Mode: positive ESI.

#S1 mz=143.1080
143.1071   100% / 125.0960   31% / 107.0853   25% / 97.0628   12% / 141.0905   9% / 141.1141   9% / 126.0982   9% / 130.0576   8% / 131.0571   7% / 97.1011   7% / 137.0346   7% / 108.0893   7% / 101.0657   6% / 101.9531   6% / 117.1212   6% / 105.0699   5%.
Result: Likely formula C8H14O2 ([M+H]+, ion C8H15O2+). RT 1.3 min.

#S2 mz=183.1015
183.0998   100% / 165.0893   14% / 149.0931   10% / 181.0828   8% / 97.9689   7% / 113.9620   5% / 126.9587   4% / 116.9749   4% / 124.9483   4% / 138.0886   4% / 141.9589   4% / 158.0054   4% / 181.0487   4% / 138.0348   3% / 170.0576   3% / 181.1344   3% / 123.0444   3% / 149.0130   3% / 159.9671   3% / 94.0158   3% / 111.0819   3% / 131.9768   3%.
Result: Tentative composition C10H15O3+. A better scan would help confirm this. RT 1.3 min.

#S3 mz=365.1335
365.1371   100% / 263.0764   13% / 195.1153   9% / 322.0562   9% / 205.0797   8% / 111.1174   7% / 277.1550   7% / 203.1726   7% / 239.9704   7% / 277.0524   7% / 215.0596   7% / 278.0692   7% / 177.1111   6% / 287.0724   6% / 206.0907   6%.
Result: Ion formula C20H22NaO5+; adduct and structure open. This ion alone may not settle the call. RT 1.4 min.

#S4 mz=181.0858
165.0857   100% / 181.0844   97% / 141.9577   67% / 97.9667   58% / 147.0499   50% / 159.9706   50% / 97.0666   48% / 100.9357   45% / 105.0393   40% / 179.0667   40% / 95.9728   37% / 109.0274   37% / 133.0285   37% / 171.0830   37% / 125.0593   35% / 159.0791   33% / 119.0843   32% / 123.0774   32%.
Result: Tentative composition C10H13O3+. This ion alone may not settle the call. Some main peaks are unassigned, so the spectrum may be mixed. RT 1.4 min.

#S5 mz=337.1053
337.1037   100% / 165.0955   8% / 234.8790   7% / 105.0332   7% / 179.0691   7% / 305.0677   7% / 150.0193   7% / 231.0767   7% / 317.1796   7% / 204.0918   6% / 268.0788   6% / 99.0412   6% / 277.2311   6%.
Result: Ion formula C18H18NaO5+; adduct and structure open. This ion alone may not settle the call. RT 1.7 min.

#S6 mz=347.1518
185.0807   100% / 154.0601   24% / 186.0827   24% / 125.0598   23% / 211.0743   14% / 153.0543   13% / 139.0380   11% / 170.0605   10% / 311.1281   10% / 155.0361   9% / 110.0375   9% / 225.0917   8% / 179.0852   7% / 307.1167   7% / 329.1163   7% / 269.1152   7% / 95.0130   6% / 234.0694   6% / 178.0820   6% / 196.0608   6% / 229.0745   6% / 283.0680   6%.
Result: Tentative composition C19H23O6+. A better scan would help confirm this. RT 2.2 min.
Peak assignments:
  95.0130: C5H3O2+
  125.0598: C7H9O2+
  139.0380: C7H7O3+
  153.0543: C8H9O3+ loss of C11H14O3
  179.0852: C14H11+ loss of C5H12O6
  185.0807: C9H13O4+ loss of C10H10O2
  211.0743: C14H11O2+ loss of C5H12O4
  225.0917: C15H13O2+ loss of C4H10O4
  269.1152: C17H17O3+ loss of C2H6O3
  307.1167: C16H19O6+ loss of C3H4
  311.1281: C19H19O4+ loss of 2 H2O

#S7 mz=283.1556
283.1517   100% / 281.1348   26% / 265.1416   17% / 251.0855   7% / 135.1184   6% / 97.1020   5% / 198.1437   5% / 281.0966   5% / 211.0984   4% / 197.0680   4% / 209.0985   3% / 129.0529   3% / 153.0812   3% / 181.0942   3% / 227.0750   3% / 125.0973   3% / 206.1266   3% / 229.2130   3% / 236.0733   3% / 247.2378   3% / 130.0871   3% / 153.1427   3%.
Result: Tentative composition C15H23O5+. A better scan would help confirm this. RT 2.4 min.

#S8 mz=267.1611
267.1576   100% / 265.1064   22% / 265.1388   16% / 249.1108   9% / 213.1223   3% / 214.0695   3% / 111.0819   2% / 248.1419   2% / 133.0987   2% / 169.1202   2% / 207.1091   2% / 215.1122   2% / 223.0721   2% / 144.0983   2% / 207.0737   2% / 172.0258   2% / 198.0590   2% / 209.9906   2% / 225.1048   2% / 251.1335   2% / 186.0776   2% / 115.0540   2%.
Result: Tentative composition C15H23O4+. A better scan would help confirm this. RT 2.7 min.

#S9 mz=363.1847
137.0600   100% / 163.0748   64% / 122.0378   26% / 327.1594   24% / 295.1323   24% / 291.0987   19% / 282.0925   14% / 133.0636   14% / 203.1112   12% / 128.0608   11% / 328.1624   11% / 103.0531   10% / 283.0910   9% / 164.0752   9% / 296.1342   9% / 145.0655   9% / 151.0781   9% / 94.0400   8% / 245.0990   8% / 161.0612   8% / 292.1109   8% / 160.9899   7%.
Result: [M+H]+ of C20H26O6; a weak lead is Secoisolariciresinol, COc1cc(CC(CO)C(CO)Cc2ccc(O)c(OC)c2)ccc1O or something close to it. RT 2.9 min.
Peak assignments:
  103.0531: C8H7+
  133.0636: C9H9O+
  137.0600: C8H9O2+
  145.0655: C10H9O+
  163.0748: C10H11O2+
  245.0990: C11H17O6+ loss of C9H10
  295.1323: C19H19O3+ loss of CH8O3
  327.1594: C20H23O4+ loss of 2 H2O
Possible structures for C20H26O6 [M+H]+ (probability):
  Secoisolariciresinol, COc1cc(CC(CO)C(CO)Cc2ccc(O)c(OC)c2)ccc1O (0.30)
  Ligraminol E, COc1cc(CC(CO)Oc2ccc(CCCO)cc2OC)ccc1O (0.04)
  Tetrahydrodehydrodiconiferyl alcohol, COc1cc(CC(CO)c2cc(CCCO)cc(OC)c2O)ccc1O (0.04)
  COc1cc(CC(CO)C(CO)Cc2ccc(O)c(CO)c2)ccc1O (0.03)
  other (0.59)

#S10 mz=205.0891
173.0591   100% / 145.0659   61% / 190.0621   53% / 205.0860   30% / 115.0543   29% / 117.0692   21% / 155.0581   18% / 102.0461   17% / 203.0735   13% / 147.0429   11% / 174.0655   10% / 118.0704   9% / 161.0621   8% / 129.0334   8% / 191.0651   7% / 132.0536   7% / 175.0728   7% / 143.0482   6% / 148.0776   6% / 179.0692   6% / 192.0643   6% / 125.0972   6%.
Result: Reads as calcium adduct ion (CaC11H17O+). RT 3.0 min.

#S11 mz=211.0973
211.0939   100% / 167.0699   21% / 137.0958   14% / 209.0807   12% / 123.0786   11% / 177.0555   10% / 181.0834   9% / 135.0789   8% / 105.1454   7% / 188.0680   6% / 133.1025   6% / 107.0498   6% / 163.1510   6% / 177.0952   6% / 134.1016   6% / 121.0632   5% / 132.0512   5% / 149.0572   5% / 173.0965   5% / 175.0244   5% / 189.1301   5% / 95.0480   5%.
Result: Tentative composition C11H15O4+. RT 3.0 min.

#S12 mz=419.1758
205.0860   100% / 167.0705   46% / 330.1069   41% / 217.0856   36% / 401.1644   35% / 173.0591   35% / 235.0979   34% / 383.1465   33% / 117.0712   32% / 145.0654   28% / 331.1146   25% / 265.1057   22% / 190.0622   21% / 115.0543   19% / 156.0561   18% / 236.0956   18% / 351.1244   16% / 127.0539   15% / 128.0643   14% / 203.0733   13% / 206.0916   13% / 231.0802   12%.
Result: Reads as metal adduct ion. RT 3.0 min.

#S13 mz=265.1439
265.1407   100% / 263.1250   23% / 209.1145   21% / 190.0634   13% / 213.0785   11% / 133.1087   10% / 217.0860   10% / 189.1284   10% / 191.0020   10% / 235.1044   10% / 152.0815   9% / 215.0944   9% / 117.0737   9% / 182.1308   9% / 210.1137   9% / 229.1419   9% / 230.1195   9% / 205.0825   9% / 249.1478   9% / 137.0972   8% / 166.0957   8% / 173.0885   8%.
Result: Tentative composition C15H21O4+. RT 3.1 min.

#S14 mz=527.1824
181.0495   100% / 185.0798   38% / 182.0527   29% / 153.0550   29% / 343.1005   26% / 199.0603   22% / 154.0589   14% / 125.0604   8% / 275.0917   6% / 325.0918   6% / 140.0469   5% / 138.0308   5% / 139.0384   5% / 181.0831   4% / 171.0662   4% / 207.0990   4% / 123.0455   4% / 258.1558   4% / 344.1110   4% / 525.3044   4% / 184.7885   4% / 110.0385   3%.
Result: [M+H]+ of C24H30O13; a weak lead is COc1cc(C(=O)OCC2OC(Oc3cc(OC)c(OC)c(OC)c3)C(O)C(O)C2O)cc(OC)c1O or something close to it. Class: Tannins. RT 3.2 min.
Peak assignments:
  125.0604: C7H9O2+
  139.0384: C7H7O3+
  153.0550: C8H9O3+
  171.0662: C8H11O4+
  181.0495: C9H9O4+
  181.0831: C10H13O3+
  185.0798: C9H13O4+
  199.0603: C9H11O5+
  207.0990: C12H15O3+
  275.0917: C15H15O5+
  325.0918: C15H17O8+
  343.1005: C15H19O9+ loss of C9H12O4
Possible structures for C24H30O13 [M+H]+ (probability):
  COc1cc(C(=O)OCC2OC(Oc3cc(OC)c(OC)c(OC)c3)C(O)C(O)C2O)cc(OC)c1O (0.12)
  COc1cc(OC)c(OC2OC(COC(=O)c3cc(OC)c(O)c(OC)c3)C(O)C(O)C2O)c(OC)c1 (in silico) (0.04)
  other (0.84)

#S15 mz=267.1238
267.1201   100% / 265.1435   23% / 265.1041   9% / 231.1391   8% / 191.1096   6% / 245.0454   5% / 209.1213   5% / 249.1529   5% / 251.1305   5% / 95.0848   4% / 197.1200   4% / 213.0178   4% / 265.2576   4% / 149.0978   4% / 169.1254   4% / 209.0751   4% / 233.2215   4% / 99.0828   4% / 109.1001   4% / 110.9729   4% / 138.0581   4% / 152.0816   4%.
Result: Tentative composition C14H19O5+. A better scan would help confirm this. RT 3.3 min.

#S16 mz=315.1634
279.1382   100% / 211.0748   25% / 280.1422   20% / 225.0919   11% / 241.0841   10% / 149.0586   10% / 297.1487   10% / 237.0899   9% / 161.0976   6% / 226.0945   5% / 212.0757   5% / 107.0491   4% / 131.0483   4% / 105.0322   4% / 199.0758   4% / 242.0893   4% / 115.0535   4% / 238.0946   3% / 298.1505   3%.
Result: Reads as metal adduct ion. RT 3.4 min.

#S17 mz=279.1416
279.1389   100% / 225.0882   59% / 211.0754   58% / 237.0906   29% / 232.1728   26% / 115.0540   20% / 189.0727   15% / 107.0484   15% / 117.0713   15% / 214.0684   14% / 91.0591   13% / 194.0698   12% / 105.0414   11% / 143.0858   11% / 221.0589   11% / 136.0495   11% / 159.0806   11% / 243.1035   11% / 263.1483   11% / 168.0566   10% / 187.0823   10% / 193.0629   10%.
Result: Tentative composition C12H23O7+. Possibly formed in the source. Some main peaks are unassigned, so the spectrum may be mixed. RT 3.4 min.

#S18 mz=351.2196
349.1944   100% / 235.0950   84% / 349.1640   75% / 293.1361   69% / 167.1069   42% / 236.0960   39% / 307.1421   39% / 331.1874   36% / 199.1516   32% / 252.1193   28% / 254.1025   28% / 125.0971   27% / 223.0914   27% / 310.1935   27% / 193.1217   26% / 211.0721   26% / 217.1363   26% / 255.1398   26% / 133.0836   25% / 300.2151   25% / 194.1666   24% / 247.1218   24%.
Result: Tentative composition C20H31O5+. A better scan would help confirm this. RT 3.4 min.

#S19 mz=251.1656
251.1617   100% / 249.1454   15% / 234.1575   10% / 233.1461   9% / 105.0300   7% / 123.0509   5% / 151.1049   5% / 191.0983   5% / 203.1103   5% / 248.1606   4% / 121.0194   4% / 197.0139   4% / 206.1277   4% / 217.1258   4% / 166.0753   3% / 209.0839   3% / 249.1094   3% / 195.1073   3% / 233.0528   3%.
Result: Tentative composition C15H23O3+. A better scan would help confirm this. RT 3.8 min.

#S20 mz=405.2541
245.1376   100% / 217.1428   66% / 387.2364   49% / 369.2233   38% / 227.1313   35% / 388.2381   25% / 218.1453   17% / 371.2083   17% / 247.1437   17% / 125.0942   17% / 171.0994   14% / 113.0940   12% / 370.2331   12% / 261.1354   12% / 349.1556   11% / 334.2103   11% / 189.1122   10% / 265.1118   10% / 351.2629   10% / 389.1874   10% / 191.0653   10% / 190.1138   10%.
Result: Tentative composition C24H34N2NaO2+. This ion alone may not settle the call. RT 4.1 min.
Peak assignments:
  113.0940: C7H13O+
  261.1354: C16H18N2Na+ loss of C8H16O2
  334.2103: C21H29NNaO+ loss of C3H5NO
  387.2364: C24H32N2NaO+ loss of H2O

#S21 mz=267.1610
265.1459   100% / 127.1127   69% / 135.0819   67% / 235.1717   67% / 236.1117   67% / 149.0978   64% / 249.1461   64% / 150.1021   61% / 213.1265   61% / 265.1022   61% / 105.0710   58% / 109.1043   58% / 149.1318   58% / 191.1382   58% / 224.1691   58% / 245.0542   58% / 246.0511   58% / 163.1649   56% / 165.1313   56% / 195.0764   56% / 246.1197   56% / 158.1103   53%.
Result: Tentative composition C15H23O4+. RT 4.2 min.

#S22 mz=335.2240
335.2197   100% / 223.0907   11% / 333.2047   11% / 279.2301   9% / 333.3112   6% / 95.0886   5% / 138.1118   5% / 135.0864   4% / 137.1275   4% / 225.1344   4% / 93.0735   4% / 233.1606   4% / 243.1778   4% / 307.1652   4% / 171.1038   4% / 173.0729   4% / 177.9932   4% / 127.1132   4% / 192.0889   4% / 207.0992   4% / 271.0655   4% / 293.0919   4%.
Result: Tentative composition C20H31O4+. A better scan would help confirm this. RT 4.8 min.

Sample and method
Source: Homo sapiens
Mass spectrometer: maXis
Material: skin swab
Data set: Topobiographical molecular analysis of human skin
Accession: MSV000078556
